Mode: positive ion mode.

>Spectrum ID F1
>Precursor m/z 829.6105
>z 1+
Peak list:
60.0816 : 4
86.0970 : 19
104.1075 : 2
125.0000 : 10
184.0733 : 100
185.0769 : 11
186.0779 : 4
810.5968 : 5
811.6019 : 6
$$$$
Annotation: Ion formula probably C45H86N2O9P+. This ion alone may not settle the call. (p = 0.56). Retention time: 5.6 min.
Peak formulas, by exact mass: 811.6019 = C45H84N2O8P+ (H2O lost); 86.0970 = C5H12N+

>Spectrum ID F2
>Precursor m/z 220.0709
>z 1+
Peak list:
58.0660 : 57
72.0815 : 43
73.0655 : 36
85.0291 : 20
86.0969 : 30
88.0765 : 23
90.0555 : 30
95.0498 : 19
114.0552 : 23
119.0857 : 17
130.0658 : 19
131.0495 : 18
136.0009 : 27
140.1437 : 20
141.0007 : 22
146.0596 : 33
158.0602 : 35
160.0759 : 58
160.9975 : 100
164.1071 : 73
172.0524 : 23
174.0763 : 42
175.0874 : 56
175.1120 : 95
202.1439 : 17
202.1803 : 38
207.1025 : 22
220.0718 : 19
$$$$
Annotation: Ion formula probably C6H16NNaO4P+. This ion alone may not settle the call. Retention time: 0.8 min.

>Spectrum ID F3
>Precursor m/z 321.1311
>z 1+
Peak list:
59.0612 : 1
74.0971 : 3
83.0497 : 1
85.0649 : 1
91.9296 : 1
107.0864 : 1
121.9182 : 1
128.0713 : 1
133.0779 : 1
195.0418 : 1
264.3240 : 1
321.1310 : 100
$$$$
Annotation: Fragments with one fitting formula: 107.0864 C8H11+, 74.0971 C4H12N+, 59.0612 C2H7N2+. Retention time: 0.8 min.

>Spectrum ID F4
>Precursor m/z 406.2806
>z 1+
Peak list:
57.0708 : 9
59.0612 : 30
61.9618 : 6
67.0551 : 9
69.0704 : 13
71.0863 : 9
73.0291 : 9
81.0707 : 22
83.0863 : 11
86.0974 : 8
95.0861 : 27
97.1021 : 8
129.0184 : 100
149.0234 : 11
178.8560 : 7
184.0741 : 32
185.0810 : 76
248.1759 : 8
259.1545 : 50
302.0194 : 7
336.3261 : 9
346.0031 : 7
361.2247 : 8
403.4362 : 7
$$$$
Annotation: Fragments with one fitting formula: 97.1021 C7H13+, 95.0861 C7H11+, 86.0974 C5H12N+, 83.0863 C6H11+, 81.0707 C6H9+, 73.0291 C3H5O2+, 71.0863 C5H11+, 69.0704 C5H9+, 67.0551 C5H7+, 59.0612 C2H7N2+, 57.0708 C4H9+. Retention time: 4.0 min.

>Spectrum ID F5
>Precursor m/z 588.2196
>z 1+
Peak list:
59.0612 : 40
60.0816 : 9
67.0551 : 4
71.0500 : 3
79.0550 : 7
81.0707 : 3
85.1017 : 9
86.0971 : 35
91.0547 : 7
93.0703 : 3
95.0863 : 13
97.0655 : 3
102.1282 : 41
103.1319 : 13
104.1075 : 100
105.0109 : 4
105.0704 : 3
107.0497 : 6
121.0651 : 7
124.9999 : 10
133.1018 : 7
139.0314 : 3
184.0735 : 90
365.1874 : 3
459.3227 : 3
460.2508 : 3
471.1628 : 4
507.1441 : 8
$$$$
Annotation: Fragments with one fitting formula: 133.1018 C10H13+, 104.1075 C5H14NO+, 102.1282 C6H16N+, 95.0863 C7H11+, 91.0547 C7H7+, 86.0971 C5H12N+, 85.1017 C6H13+, 79.0550 C6H7+, 60.0816 C3H10N+, 59.0612 C2H7N2+. Retention time: 1.6 min.

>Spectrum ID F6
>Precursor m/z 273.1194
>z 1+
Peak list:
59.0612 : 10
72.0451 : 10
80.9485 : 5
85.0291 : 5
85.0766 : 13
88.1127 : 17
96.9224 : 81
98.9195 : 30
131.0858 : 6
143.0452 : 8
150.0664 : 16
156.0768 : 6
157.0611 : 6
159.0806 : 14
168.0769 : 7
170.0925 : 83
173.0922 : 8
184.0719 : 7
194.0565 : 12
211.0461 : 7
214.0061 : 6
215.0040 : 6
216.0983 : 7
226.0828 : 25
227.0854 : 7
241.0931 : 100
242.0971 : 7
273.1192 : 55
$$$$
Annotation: Losses from the precursor: CH4O to 241.0931. Fragments with one fitting formula: 143.0452 C5H7N2O3+, 131.0858 C10H11+, 88.1127 C5H14N+, 85.0766 C4H9N2+, 72.0451 C3H6NO+, 59.0612 C2H7N2+. Retention time: 0.7 min.

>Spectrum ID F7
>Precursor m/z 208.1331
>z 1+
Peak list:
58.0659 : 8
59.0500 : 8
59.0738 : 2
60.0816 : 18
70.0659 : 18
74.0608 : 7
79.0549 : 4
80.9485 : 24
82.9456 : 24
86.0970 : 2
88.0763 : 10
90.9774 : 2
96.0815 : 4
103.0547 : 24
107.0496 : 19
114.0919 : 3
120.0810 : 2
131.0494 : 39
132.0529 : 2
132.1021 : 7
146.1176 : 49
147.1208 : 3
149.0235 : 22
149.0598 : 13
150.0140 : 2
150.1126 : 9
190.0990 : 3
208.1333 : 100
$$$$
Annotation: Ion formula probably C12H18NO2+. This ion alone may not settle the call. (p = 0.64). Retention time: 0.7 min.
Peak formulas, by exact mass: 208.1333 = C12H18NO2+ precursor; 149.0598 = C9H9O2+ (C3H9N lost); 132.1021 = C6H14NO2+ (C6H4 lost); 131.0494 = C9H7O+ (C3H11NO lost); 114.0919 = C6H12NO+ (C6H6O lost); 107.0496 = C7H7O+ (C5H11NO lost); 103.0547 = C8H7+ (C4H11NO2 lost); 96.0815 = C6H10N+ (C6H8O2 lost); 88.0763 = C4H10NO+ (C8H8O lost); 79.0549 = C6H7+ (C6H11NO2 lost); 74.0608 = C3H8NO+ (C9H10O lost); 70.0659 = C4H8N+ (C8H10O2 lost); 60.0816 = C3H10N+ (C9H8O2 lost); 59.0500 = C3H7O+ (C9H11NO lost); 58.0659 = C3H8N+ (C9H10O2 lost)

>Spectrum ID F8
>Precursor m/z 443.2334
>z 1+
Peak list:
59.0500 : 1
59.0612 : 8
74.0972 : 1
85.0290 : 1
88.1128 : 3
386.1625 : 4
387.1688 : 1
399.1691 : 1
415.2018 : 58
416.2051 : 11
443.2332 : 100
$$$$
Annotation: Ion formula probably C28H31N2O3+. (p = 0.85). Retention time: 0.8 min.
Peak formulas, by exact mass: 443.2332 = C28H31N2O3+ precursor; 415.2018 = C26H27N2O3+ (C2H4 lost); 88.1128 = C5H14N+; 59.0612 = C2H7N2+

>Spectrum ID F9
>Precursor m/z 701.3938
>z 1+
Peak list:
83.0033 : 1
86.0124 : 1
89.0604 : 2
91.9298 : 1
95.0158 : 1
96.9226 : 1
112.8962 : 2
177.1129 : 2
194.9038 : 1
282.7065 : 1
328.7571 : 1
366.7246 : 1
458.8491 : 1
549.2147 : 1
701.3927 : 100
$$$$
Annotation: Ion formula probably C30H62NaO16+. This ion alone may not settle the call. Retention time: 0.7 min.

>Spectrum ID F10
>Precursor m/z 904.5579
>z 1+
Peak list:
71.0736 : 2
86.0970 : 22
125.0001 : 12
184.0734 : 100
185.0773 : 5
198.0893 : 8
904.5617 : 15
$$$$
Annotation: Ion formula probably C48H84NNaO11P+. This ion alone may not settle the call. (p = 0.60). Retention time: 5.8 min.
Peak formulas, by exact mass: 904.5617 = C48H84NNaO11P+ precursor; 86.0970 = C5H12N+

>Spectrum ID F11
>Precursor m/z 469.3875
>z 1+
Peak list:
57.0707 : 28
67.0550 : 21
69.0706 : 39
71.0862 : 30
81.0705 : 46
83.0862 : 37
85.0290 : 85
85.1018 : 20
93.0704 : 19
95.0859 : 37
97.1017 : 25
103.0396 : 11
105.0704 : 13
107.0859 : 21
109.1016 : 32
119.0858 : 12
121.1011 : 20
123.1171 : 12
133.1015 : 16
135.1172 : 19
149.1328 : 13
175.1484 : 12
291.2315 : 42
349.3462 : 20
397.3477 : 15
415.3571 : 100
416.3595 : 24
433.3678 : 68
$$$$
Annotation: Losses from the precursor: 2 H2O to 433.3678, 3 H2O to 415.3571. Ranked ion formulas (unconfirmed): C28H53O5+, score 0.73. The first would be C28H52O5 as [M+H]+. Assuming C28H53O5+: fragment formulas: 433.3678 C28H49O3+, 415.3571 C28H47O2+, 397.3477 C28H45O+, 349.3462 C24H45O+, 175.1484 C13H19+, 149.1328 C11H17+, 135.1172 C10H15+, 133.1015 C10H13+, 123.1171 C9H15+, 121.1011 C9H13+, 119.0858 C9H11+, 109.1016 C8H13+, 107.0859 C8H11+, 105.0704 C8H9+, 103.0396 C4H7O3+, 97.1017 C7H13+, 95.0859 C7H11+, 93.0704 C7H9+, 85.1018 C6H13+, 85.0290 C4H5O2+, 83.0862 C6H11+, 81.0705 C6H9+, 71.0862 C5H11+, 69.0706 C5H9+, 67.0550 C5H7+, 57.0707 C4H9+. Retention time: 3.2 min.

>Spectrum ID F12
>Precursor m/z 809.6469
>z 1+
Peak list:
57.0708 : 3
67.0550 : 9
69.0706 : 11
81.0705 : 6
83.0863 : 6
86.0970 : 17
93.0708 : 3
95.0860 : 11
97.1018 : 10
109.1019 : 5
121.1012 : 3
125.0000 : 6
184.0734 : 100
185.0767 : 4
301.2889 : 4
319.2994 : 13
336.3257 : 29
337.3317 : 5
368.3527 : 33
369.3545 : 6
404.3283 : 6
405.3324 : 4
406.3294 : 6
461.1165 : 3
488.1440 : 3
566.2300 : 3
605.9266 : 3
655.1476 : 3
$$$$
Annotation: Fragments with one fitting formula: 97.1018 C7H13+, 95.0860 C7H11+, 86.0970 C5H12N+, 83.0863 C6H11+, 81.0705 C6H9+, 69.0706 C5H9+, 67.0550 C5H7+. Retention time: 3.2 min.

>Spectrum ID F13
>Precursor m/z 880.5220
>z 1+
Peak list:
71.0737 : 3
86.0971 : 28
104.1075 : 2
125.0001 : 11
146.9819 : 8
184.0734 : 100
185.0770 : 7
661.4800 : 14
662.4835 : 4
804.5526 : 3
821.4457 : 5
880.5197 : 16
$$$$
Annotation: Ion formula probably C45H80NNaO12P+. This ion alone may not settle the call. (p = 0.63). Retention time: 4.3 min.
Peak formulas, by exact mass: 146.9819 = C2H5NaO4P+; 86.0971 = C5H12N+

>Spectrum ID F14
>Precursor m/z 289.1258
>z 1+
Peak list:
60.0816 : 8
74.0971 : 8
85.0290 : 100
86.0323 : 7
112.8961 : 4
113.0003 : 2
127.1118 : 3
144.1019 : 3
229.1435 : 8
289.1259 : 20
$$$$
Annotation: Fragments with one fitting formula: 85.0290 C4H5O2+, 74.0971 C4H12N+, 60.0816 C3H10N+. Retention time: 0.7 min.

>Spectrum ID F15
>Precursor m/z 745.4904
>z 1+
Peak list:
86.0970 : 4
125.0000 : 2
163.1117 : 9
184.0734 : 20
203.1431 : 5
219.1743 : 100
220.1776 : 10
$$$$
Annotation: [M+NH4]+ of C44H61N3O6; best candidate, uncertain: CC(C)(C)c1cc(Cn2c(=O)n(Cc3cc(C(C)(C)C)c(O)c(C(C)(C)C)c3)c(=O)n(Cc3cc(C(C)(C)C)c(O)c(C(C)(C)C)c3)c2=O)ccc1O. This ion alone may not settle the call. (p = 0.53). Retention time: 3.4 min.
Peak formulas, by exact mass: 219.1743 = C15H23O+; 203.1431 = C14H19O+; 163.1117 = C11H15O+

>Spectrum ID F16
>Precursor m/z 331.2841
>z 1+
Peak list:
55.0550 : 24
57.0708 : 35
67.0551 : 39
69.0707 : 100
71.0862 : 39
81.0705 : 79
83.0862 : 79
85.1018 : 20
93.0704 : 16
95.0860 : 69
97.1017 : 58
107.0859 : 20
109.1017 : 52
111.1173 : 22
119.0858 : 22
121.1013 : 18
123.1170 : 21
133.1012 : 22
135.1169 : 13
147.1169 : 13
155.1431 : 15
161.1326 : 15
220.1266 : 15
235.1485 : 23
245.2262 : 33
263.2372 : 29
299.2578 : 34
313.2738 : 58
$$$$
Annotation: [M+H]+ of C19H38O4; a weak lead is methyl 10,18-dihydroxyoctadecanoate, COC(=O)CCCCCCCCC(O)CCCCCCCCO or something close to it. Class: Fatty Acyls. (p = 0.51). Retention time: 1.4 min.
Peak formulas, by exact mass: 313.2738 = C19H37O3+ (H2O lost); 299.2578 = C18H35O3+ (CH4O lost); 263.2372 = C18H31O+ (CH8O3 lost); 245.2262 = C18H29+ (CH10O4 lost); 161.1326 = C12H17+ (C7H22O4 lost); 155.1431 = C10H19O+ (C9H20O3 lost); 147.1169 = C11H15+ (C8H24O4 lost); 135.1169 = C10H15+ (C9H24O4 lost); 133.1012 = C10H13+ (C9H26O4 lost); 123.1170 = C9H15+; 121.1013 = C9H13+; 119.0858 = C9H11+; 111.1173 = C8H15+; 109.1017 = C8H13+; 107.0859 = C8H11+; 97.1017 = C7H13+; 95.0860 = C7H11+; 93.0704 = C7H9+; 85.1018 = C6H13+; 83.0862 = C6H11+; 81.0705 = C6H9+; 71.0862 = C5H11+; 69.0707 = C5H9+; 67.0551 = C5H7+; 57.0708 = C4H9+; 55.0550 = C4H7+
Possible structures for C19H38O4 [M+H]+ (probability): 18% methyl 9,18-dihydroxyoctadecanoate, COC(=O)CCCCCCCC(O)CCCCCCCCCO; 16% methyl 10,18-dihydroxyoctadecanoate, COC(=O)CCCCCCCCC(O)CCCCCCCCO; 4% methyl 9,10-dihydroxyoctadecanoate, CCCCCCCCC(O)C(O)CCCCCCCC(=O)OC; 62% other

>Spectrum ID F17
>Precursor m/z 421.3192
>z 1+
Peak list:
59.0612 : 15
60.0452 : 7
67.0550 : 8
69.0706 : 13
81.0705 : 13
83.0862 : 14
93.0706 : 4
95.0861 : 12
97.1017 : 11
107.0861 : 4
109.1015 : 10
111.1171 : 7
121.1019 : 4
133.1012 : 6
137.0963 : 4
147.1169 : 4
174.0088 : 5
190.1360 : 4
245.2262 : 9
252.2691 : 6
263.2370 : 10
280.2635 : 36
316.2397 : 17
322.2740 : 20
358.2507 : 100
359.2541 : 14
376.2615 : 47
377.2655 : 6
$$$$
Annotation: Losses from the precursor: C2H7N to 376.2615. Fragments with one fitting formula: 111.1171 C8H15+, 109.1015 C8H13+, 97.1017 C7H13+, 95.0861 C7H11+, 83.0862 C6H11+, 81.0705 C6H9+, 69.0706 C5H9+, 67.0550 C5H7+, 60.0452 C2H6NO+, 59.0612 C2H7N2+. Retention time: 1.3 min.

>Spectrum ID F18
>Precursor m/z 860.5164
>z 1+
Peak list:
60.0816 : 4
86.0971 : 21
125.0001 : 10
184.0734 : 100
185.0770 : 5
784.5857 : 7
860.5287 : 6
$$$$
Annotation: Tentatively the lipid PC 38:6;O (C46H80NO9P, [M+K]+). This ion alone may not settle the call. (p = 0.64). Retention time: 5.1 min.
Peak formulas, by exact mass: 860.5287 = C46H80KNO9P+ precursor; 86.0971 = C5H12N+

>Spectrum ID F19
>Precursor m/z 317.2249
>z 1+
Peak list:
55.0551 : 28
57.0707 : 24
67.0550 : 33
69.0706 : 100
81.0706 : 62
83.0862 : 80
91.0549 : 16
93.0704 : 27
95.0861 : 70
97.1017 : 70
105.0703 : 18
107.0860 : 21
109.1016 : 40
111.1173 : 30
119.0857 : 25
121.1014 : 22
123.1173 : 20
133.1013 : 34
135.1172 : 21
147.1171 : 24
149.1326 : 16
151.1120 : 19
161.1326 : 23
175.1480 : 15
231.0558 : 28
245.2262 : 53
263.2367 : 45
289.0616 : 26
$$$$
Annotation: Ranked ion formulas (unconfirmed): C24H29+, score 0.56. Assuming C24H29+: assigned ions: 175.1480 C13H19+, 161.1326 C12H17+, 149.1326 C11H17+, 147.1171 C11H15+, 135.1172 C10H15+, 133.1013 C10H13+, 123.1173 C9H15+, 121.1014 C9H13+, 119.0857 C9H11+, 111.1173 C8H15+, 109.1016 C8H13+, 107.0860 C8H11+, 105.0703 C8H9+, 97.1017 C7H13+, 95.0861 C7H11+, 93.0704 C7H9+, 91.0549 C7H7+, 83.0862 C6H11+, 81.0706 C6H9+, 69.0706 C5H9+, 67.0550 C5H7+, 57.0707 C4H9+, 55.0551 C4H7+. Retention time: 2.4 min.

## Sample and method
Source: Homo sapiens
Preparation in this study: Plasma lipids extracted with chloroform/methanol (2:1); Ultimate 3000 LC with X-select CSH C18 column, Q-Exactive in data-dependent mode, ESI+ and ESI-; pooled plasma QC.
Extract: chloroform/methanol (2:1)
Material: plasma
Title: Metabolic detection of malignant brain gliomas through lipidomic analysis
